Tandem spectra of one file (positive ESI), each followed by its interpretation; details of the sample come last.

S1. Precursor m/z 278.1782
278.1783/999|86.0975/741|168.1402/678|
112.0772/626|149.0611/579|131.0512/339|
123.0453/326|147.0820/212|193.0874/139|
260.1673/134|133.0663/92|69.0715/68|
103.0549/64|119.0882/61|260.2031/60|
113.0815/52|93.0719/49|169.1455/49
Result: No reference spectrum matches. No confident formula. Precursor loses H2O to 260.1673. Small ions: 123.0453 C7H7O2+, 112.0772 C6H10NO+, 86.0975 C5H12N+. It comes off at 4.3 min.

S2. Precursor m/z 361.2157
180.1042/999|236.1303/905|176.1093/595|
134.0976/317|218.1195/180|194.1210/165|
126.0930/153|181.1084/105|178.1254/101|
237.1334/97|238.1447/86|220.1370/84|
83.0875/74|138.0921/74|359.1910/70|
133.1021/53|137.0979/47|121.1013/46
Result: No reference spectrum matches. No confident formula. Small ions: 134.0976 C9H12N+, 133.1021 C10H13+. It comes off at 4.3 min.

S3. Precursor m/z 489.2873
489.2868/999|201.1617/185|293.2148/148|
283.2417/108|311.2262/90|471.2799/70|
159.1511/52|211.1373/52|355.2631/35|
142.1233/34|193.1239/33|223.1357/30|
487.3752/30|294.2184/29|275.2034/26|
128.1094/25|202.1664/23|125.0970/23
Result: Ion formula probably C26H42NaO7+. Another ion of the same compound would help confirm this. It comes off at 4.3 min.

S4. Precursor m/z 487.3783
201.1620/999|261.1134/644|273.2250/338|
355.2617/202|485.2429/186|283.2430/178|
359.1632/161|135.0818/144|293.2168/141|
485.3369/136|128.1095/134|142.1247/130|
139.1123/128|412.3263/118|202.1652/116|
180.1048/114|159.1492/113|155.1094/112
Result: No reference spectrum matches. No confident formula. Small ions: 135.0818 C9H11O+. It comes off at 4.4 min.

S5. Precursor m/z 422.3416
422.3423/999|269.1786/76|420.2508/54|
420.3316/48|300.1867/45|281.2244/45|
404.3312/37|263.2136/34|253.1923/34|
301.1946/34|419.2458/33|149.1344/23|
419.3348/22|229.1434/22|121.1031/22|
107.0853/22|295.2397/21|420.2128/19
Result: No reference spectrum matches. No confident formula. Precursor loses H2O to 404.3312. Small ions: 107.0853 C8H11+. It comes off at 4.4 min.

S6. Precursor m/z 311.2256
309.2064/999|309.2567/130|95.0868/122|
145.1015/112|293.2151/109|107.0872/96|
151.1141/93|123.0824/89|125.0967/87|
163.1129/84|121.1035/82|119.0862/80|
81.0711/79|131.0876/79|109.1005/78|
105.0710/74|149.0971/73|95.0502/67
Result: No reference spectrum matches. No confident formula. Precursor loses H2O to 293.2151. Small ions: 119.0862 C9H11+, 105.0710 C8H9+, 95.0868 C7H11+, 95.0502 C6H7O+, 81.0711 C6H9+. It comes off at 4.5 min.

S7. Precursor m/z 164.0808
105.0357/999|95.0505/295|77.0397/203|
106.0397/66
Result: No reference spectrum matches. No confident formula. Small ions: 95.0505 C6H7O+. It comes off at 4.5 min.

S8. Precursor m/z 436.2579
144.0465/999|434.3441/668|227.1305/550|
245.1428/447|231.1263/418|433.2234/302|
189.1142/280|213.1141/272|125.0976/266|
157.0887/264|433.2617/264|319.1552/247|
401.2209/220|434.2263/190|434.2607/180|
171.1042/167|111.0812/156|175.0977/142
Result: The ion is C20H38NO9+. It comes off at 4.5 min.

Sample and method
Species: Homo sapiens
Instrument: impact
Material: Urine
Method: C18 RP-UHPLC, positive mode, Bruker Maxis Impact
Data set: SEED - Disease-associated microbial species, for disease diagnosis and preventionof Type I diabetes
Tags: SEED Grants, GNPS, Metabolomics, Type 1 Diabetes
